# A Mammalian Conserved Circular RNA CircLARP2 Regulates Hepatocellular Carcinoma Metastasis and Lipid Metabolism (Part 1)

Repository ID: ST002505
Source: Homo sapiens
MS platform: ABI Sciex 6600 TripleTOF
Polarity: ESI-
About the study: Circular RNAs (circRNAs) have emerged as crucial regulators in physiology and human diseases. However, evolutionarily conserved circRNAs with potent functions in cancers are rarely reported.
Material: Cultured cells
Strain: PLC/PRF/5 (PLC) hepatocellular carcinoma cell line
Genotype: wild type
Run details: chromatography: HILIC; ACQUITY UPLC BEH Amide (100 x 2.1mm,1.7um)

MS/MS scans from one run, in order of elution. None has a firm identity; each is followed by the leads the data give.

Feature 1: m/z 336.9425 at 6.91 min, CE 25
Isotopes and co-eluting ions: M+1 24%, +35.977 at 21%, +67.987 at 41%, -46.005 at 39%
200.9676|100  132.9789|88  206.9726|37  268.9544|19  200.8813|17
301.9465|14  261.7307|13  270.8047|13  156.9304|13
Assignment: Likely inorganic or metal-containing ion.

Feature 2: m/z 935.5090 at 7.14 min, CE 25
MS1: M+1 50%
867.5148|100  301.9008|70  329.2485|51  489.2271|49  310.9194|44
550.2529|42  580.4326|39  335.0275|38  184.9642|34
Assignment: C46H81O15P2-; most likely C45H80O13P2 as [M+HCOO]-. No structure assigned.

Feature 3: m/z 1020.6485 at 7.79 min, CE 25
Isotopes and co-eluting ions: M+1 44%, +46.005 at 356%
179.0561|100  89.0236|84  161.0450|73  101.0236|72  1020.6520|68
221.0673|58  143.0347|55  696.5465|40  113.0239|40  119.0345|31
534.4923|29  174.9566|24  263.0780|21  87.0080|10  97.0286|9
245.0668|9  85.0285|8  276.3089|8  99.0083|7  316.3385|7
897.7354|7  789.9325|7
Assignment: Tentatively iGb3Cer d18:1/16:1, CCCCCCCCCC=CCCCCC(=O)NC(COC1OC(CO)C(OC2OC(CO)C(O)C(OC3OC(CO)C(O)C(O)C3O)C2O)C(O)C1O)C(O)C=CCCCCCCCCCCCCC or a related isomer (C52H95NO18, [M-H]-).
